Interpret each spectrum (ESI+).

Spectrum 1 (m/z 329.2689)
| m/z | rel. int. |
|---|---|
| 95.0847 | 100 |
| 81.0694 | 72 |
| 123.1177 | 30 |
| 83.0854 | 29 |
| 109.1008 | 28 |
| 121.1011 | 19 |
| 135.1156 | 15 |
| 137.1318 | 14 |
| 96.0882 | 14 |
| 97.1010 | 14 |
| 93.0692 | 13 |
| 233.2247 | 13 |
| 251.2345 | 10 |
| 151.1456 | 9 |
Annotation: Tentatively Avocadene 1-acetate, C=CCCCCCCCCCCCC(O)CC(O)COC(C)=O or a related isomer (C19H36O4, [M+H]+). Likely class: Fatty Acyls. Eluted at 5.5 min.
Peaks: 233.2247: C17H29+ (loss of C2H8O4); 137.1318: C10H17+; 135.1156: C10H15+; 121.1011: C9H13+; 109.1008: C8H13+; 97.1010: C7H13+; 95.0847: C7H11+; 93.0692: C7H9+; 83.0854: C6H11+; 81.0694: C6H9+
Chance of each structure for C19H36O4 [M+H]+: Avocadene 1-acetate, C=CCCCCCCCCCCCC(O)CC(O)COC(C)=O 65%; [(3R,5R)-1,3-dihydroxyheptadec-16-en-5-yl] acetate, C=CCCCCCCCCCCC(CC(O)CCO)OC(C)=O 7%; 3,5-dihydroxyheptadec-16-enyl acetate, C=CCCCCCCCCCCC(O)CC(O)CCOC(C)=O 5%; 1,5-dihydroxyheptadec-16-en-3-yl acetate, C=CCCCCCCCCCCC(O)CC(CCO)OC(C)=O 4%; none of these 19%

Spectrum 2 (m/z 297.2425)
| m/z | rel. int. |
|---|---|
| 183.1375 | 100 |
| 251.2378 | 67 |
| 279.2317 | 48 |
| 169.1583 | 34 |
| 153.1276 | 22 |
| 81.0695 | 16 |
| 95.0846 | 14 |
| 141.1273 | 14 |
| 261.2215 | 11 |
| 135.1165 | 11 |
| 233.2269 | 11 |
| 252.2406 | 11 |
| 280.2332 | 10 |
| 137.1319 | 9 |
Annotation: Likely formula C18H32O3 ([M+H]+, ion C18H33O3+). Eluted at 5.4 min.
Peaks: 279.2317: C18H31O2+ (loss of H2O); 183.1375: C11H19O2+; 169.1583: C11H21O+; 153.1276: C10H17O+; 141.1273: C9H17O+; 137.1319: C10H17+; 135.1165: C10H15+; 95.0846: C7H11+; 81.0695: C6H9+

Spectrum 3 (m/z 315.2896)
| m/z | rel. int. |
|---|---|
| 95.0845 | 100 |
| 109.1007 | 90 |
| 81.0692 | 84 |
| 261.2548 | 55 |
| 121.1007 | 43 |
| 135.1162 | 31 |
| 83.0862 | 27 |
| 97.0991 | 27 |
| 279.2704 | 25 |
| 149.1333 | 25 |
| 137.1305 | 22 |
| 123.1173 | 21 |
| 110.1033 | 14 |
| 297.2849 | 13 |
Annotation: Ion formula probably C19H39O3+. This ion alone may not settle the call. Eluted at 5.6 min.
Peaks: 135.1162: C10H15+; 123.1173: C9H15+; 121.1007: C9H13+; 109.1007: C8H13+; 95.0845: C7H11+; 83.0862: C6H11+; 81.0692: C6H9+

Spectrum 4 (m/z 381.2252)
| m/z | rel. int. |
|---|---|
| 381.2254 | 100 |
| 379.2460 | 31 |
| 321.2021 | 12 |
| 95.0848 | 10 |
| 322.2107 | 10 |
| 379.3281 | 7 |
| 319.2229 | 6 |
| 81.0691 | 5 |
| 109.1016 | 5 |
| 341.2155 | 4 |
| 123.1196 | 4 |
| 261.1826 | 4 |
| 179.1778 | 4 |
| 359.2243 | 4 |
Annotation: Ion formula probably C19H34NaO6+. Eluted at 5.1 min.

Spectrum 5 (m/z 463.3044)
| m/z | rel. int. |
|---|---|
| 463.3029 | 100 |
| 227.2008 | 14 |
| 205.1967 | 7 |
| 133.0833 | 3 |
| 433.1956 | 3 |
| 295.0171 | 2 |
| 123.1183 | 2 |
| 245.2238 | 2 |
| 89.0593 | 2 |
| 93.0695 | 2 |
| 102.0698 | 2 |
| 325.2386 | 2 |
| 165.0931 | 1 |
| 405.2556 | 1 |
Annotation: Ion formula probably C25H44NaO6+. This ion alone may not settle the call. Eluted at 5.5 min.

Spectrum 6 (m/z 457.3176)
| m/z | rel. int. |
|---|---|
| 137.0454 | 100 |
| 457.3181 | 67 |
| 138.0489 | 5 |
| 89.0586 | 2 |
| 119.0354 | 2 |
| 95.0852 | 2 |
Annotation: Ion formula probably C26H41N4O3+. Eluted at 5.4 min.
Peaks: 457.3181: C26H41N4O3+ precursor; 137.0454: C5H5N4O+

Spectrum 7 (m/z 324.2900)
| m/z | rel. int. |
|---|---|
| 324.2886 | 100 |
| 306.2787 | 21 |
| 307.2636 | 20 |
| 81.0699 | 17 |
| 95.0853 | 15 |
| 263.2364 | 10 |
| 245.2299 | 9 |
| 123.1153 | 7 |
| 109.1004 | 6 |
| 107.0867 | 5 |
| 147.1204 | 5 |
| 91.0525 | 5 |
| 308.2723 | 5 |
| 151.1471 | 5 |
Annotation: Composition C20H38NO2+; not identified further. This scan alone may not settle the call. Eluted at 5.6 min.

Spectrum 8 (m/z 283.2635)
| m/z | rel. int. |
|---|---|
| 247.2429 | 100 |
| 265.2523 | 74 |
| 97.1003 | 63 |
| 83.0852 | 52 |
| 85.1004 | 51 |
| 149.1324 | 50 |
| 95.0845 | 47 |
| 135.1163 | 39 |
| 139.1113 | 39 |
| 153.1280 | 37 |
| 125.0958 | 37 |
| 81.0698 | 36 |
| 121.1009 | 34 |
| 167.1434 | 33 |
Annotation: Composition C18H35O2+; not identified further. Eluted at 5.5 min.
Peaks: 265.2523: C18H33O+ (loss of H2O); 167.1434: C11H19O+; 149.1324: C11H17+; 139.1113: C9H15O+; 135.1163: C10H15+; 125.0958: C8H13O+; 121.1009: C9H13+; 97.1003: C7H13+; 95.0845: C7H11+; 85.1004: C6H13+; 83.0852: C6H11+; 81.0698: C6H9+

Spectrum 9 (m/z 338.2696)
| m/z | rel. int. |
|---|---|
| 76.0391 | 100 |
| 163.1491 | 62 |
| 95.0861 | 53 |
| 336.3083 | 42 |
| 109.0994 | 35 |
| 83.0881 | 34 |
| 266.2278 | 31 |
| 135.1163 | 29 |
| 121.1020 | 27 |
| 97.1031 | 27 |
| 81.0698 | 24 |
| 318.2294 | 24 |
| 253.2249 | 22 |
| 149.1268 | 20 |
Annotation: Probably FA 18:2 amide of glycine, C20H35NO3, as [M+H]+. Eluted at 5.6 min.

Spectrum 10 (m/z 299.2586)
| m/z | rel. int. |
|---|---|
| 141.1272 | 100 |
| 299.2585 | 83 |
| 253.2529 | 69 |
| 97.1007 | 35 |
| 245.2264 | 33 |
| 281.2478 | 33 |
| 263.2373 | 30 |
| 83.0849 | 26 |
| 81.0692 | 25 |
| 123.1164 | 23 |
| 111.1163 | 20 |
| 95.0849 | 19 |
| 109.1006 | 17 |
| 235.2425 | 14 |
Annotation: Likely formula C18H34O3 ([M+H]+, ion C18H35O3+). Likely class: Fatty Acyls. Eluted at 5.7 min.
Peaks: 299.2585: C18H35O3+ precursor; 245.2264: C18H29+ (loss of 3 H2O); 141.1272: C9H17O+; 123.1164: C9H15+; 111.1163: C8H15+; 109.1006: C8H13+; 97.1007: C7H13+; 95.0849: C7H11+; 83.0849: C6H11+; 81.0692: C6H9+
Chance of each structure for C18H34O3 [M+H]+: 10-Oxooctadecanoic acid, CCCCCCCCC(=O)CCCCCCCCC(=O)O 26%; FA 18:1+1O, CCCCCCCCC1OC1CCCCCCCC(=O)O 5%; none of these 69%

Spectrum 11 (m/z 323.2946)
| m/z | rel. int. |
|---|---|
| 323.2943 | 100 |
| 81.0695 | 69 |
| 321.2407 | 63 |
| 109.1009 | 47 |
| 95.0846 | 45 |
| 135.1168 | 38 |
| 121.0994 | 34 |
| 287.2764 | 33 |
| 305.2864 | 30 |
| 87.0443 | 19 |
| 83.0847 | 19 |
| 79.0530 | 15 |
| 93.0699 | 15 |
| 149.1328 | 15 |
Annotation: Ion formula probably C21H39O2+. Eluted at 5.7 min.
Peaks: 323.2943: C21H39O2+ precursor; 149.1328: C11H17+; 135.1168: C10H15+; 109.1009: C8H13+; 95.0846: C7H11+; 93.0699: C7H9+; 87.0443: C4H7O2+; 83.0847: C6H11+; 81.0695: C6H9+; 79.0530: C6H7+

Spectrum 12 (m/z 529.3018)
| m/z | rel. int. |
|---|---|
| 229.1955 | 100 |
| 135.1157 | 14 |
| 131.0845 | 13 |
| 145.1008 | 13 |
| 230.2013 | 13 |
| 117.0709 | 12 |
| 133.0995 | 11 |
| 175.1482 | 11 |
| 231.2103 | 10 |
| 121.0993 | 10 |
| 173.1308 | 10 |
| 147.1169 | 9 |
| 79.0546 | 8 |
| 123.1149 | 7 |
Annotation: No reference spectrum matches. No confident formula. Low-mass fragments fit 145.1008 C11H13+, 131.0845 C10H11+. Eluted at 5.2 min.

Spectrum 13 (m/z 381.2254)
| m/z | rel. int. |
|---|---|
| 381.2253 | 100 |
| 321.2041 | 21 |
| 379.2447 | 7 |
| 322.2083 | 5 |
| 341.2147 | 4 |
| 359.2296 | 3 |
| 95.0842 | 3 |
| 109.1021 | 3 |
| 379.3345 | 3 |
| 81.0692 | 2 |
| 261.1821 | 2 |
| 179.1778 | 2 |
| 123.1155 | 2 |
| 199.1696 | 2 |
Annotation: Ion formula probably C19H34NaO6+. This scan alone may not settle the call. Eluted at 5.2 min.
Peaks: 381.2253: C19H34NaO6+ precursor; 321.2041: C19H29O4+ (loss of H5NaO2); 261.1821: C15H26NaO2+; 179.1778: C13H23+; 123.1155: C9H15+; 95.0842: C7H11+; 81.0692: C6H9+

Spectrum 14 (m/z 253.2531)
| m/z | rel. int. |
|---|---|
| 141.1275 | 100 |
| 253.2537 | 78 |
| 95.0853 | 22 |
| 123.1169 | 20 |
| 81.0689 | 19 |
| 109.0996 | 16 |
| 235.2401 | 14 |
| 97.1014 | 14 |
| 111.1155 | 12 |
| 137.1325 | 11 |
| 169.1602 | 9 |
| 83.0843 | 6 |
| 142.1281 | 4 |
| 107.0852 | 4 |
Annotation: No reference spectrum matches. No confident formula. Low-mass fragments fit 137.1325 C10H17+, 123.1169 C9H15+, 97.1014 C7H13+, 95.0853 C7H11+. Eluted at 5.7 min.

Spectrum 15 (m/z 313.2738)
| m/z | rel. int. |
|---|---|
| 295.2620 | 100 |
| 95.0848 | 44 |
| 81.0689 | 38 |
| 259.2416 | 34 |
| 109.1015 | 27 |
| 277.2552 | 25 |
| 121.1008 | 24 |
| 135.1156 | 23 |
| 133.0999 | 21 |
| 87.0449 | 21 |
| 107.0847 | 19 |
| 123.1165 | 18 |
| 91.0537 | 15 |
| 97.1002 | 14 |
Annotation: Likely formula C19H36O3 ([M+H]+, ion C19H37O3+). Eluted at 5.2 min.
Peaks: 295.2620: C19H35O2+ (loss of H2O); 259.2416: C19H31+ (loss of 3 H2O); 135.1156: C10H15+; 133.0999: C10H13+; 123.1165: C9H15+; 121.1008: C9H13+; 109.1015: C8H13+; 107.0847: C8H11+; 97.1002: C7H13+; 95.0848: C7H11+; 91.0537: C7H7+; 81.0689: C6H9+

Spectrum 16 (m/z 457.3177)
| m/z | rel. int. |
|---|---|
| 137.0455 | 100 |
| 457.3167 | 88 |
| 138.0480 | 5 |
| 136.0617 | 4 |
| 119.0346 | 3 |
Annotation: Ion formula probably C26H41N4O3+. Eluted at 5.4 min.
Peaks: 457.3167: C26H41N4O3+ precursor; 137.0455: C5H5N4O+

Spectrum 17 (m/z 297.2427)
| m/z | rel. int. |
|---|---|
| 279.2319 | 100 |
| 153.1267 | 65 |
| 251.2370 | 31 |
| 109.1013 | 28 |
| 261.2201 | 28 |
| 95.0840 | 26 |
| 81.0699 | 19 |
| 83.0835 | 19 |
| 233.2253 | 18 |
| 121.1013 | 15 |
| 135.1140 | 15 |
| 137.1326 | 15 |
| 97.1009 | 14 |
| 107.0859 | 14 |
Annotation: Likely formula C18H32O3 ([M+H]+, ion C18H33O3+). Eluted at 5.4 min.
Peaks: 261.2201: C18H29O+ (loss of 2 H2O); 251.2370: C17H31O+ (loss of CH2O2); 233.2253: C17H29+ (loss of CH2O2 + H2O); 153.1267: C10H17O+; 137.1326: C10H17+; 121.1013: C9H13+; 109.1013: C8H13+; 107.0859: C8H11+; 97.1009: C7H13+; 81.0699: C6H9+

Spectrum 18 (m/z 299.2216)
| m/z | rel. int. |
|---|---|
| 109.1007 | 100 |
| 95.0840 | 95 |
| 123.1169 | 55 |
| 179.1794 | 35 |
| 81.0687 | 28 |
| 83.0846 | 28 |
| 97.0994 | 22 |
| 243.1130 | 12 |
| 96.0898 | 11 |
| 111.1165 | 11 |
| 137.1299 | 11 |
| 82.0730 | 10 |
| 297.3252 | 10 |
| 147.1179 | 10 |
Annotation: Ion formula probably C17H31O4+. This scan alone may not settle the call. Eluted at 5.2 min.
Peaks: 179.1794: C13H23+; 123.1169: C9H15+; 111.1165: C8H15+; 109.1007: C8H13+; 83.0846: C6H11+; 81.0687: C6H9+

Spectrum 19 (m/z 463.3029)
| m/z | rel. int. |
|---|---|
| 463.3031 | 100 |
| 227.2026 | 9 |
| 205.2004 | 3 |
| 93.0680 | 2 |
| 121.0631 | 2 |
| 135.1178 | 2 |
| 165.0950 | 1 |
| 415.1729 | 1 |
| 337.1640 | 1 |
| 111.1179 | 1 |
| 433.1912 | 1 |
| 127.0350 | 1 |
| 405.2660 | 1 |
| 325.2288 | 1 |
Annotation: Composition C25H44NaO6+; not identified further. This ion alone may not settle the call. Eluted at 5.5 min.

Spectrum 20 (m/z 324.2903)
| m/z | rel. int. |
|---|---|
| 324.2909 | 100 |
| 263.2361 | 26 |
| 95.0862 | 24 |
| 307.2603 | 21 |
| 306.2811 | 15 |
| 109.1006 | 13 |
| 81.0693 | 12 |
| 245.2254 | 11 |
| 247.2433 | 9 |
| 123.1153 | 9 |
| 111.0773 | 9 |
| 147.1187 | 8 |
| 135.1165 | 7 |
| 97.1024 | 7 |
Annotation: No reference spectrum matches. No confident formula. Low-mass fragments fit 135.1165 C10H15+, 109.1006 C8H13+, 81.0693 C6H9+. Eluted at 5.5 min.

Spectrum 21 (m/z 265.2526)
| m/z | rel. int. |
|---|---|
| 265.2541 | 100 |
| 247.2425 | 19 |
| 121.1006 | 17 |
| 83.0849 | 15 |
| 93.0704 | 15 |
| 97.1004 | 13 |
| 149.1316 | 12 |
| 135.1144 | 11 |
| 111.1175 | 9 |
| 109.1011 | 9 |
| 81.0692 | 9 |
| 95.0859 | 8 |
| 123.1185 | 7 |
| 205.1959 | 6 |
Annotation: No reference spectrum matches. No confident formula. Low-mass fragments fit 149.1316 C11H17+, 121.1006 C9H13+, 109.1011 C8H13+, 97.1004 C7H13+, 83.0849 C6H11+, 81.0692 C6H9+. Eluted at 5.5 min.

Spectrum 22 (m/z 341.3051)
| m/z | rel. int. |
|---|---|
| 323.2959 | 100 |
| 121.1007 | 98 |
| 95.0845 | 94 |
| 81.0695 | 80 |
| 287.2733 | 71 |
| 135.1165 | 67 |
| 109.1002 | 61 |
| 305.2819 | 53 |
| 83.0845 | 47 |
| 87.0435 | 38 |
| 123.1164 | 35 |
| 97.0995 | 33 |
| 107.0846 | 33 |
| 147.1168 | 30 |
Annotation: Likely formula C21H40O3 ([M+H]+, ion C21H41O3+). Eluted at 5.7 min.
Peaks: 305.2819: C21H37O+ (loss of 2 H2O); 147.1168: C11H15+; 135.1165: C10H15+; 123.1164: C9H15+; 121.1007: C9H13+; 109.1002: C8H13+; 107.0846: C8H11+; 95.0845: C7H11+; 87.0435: C4H7O2+; 83.0845: C6H11+; 81.0695: C6H9+
Chance of each structure for C21H40O3 [M+H]+: henicosa-12,15-diene-1,2,4-triol, CCCCCC=CCC=CCCCCCCCC(O)CC(O)CO 27%; henicosa-12,15-diene-1,2,3-triol, CCCCCC=CCC=CCCCCCCCCC(O)C(O)CO 5%; none of these 68%

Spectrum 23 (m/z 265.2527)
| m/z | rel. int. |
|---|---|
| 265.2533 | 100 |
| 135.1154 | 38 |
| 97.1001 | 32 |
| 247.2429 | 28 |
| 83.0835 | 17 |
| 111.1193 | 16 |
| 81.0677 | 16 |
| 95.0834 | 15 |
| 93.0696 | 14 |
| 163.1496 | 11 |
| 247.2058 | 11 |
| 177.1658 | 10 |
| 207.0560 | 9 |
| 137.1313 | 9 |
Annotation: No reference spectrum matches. No confident formula. Low-mass fragments fit 93.0696 C7H9+. Eluted at 5.5 min.

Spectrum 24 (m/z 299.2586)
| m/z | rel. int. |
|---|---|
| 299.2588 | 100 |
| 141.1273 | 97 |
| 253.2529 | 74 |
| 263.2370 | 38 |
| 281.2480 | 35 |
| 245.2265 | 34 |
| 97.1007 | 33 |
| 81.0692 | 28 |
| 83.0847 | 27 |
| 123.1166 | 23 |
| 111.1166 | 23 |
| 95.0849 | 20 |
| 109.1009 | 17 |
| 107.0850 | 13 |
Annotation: Likely formula C18H34O3 ([M+H]+, ion C18H35O3+). Likely class: Fatty Acyls. Eluted at 5.7 min.
Peaks: 299.2588: C18H35O3+ precursor; 141.1273: C9H17O+; 123.1166: C9H15+; 111.1166: C8H15+; 109.1009: C8H13+; 107.0850: C8H11+; 97.1007: C7H13+; 95.0849: C7H11+; 83.0847: C6H11+; 81.0692: C6H9+
Chance of each structure for C18H34O3 [M+H]+: 10-Oxooctadecanoic acid, CCCCCCCCC(=O)CCCCCCCCC(=O)O 26%; FA 18:1+1O, CCCCCCCCC1OC1CCCCCCCC(=O)O 5%; none of these 69%

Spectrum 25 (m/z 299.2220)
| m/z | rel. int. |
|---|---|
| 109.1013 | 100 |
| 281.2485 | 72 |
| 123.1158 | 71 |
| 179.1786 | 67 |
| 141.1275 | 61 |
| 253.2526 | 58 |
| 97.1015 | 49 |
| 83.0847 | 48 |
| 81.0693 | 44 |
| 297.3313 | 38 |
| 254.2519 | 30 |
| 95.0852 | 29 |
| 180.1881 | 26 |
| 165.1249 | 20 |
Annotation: Ion formula probably C17H31O4+. Eluted at 5.1 min.

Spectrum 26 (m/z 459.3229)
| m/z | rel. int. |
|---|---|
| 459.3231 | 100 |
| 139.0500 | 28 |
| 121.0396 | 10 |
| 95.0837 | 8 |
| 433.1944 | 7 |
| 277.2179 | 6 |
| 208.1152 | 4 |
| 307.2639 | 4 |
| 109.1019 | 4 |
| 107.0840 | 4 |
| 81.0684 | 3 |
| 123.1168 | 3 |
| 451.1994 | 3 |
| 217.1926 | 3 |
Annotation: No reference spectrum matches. No confident formula. Low-mass fragments fit 139.0500 C6H7N2O2+, 123.1168 C9H15+. Eluted at 5.2 min.

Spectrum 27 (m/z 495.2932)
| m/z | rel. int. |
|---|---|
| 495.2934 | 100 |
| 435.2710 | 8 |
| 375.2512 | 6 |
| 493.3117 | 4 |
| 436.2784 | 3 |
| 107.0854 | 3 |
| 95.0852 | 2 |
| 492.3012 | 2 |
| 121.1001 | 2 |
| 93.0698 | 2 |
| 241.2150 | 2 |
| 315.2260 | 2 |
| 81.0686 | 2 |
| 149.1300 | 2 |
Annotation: Ion formula probably C25H44NaO8+. Eluted at 5.7 min.
Peaks: 495.2934: C25H44NaO8+ precursor; 435.2710: C23H40NaO6+ (loss of C2H4O2); 375.2512: C23H35O4+; 241.2150: C15H29O2+; 121.1001: C9H13+; 107.0854: C8H11+; 95.0852: C7H11+; 93.0698: C7H9+; 81.0686: C6H9+

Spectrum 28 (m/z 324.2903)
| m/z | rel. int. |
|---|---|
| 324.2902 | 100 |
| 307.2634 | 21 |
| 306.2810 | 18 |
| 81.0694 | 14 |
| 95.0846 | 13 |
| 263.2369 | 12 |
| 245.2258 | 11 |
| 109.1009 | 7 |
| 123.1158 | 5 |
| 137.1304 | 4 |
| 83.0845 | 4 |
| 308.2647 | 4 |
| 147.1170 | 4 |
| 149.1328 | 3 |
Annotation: Composition C20H38NO2+; not identified further. Eluted at 5.5 min.
Peaks: 324.2902: C20H38NO2+ precursor; 263.2369: C18H31O+ (loss of C2H7NO); 245.2258: C18H29+ (loss of C2H9NO2); 149.1328: C11H17+; 147.1170: C11H15+; 123.1158: C9H15+; 109.1009: C8H13+; 95.0846: C7H11+; 83.0845: C6H11+; 81.0694: C6H9+

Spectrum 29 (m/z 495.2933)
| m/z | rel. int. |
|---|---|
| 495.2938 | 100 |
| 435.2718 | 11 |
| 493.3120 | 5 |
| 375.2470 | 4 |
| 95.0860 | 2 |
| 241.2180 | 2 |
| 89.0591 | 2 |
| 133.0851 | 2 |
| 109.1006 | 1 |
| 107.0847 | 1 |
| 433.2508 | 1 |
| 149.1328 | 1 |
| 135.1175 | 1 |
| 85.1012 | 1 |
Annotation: Ion formula probably C25H44NaO8+. Eluted at 5.7 min.
Peaks: 495.2938: C25H44NaO8+ precursor; 435.2718: C25H39O6+ (loss of H5NaO2); 149.1328: C11H17+; 133.0851: C6H13O3+; 109.1006: C8H13+; 107.0847: C8H11+; 95.0860: C7H11+; 89.0591: C4H9O2+; 85.1012: C6H13+

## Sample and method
Sample origin: Homo sapiens
MS platform: maXis
Study design: Fecal swab extracts from citizen-science participants were profiled by untargeted LC-MS/MS. The design compares people who reported no antibiotic use in the past year with those who used antibiotics recently.
Extract: 90% ethanol
Method: RP C18 LC-MS/MS positive, maXis qTOF
Material: feces (swab extract)
Study: AMG 500 antibiotics 09222016
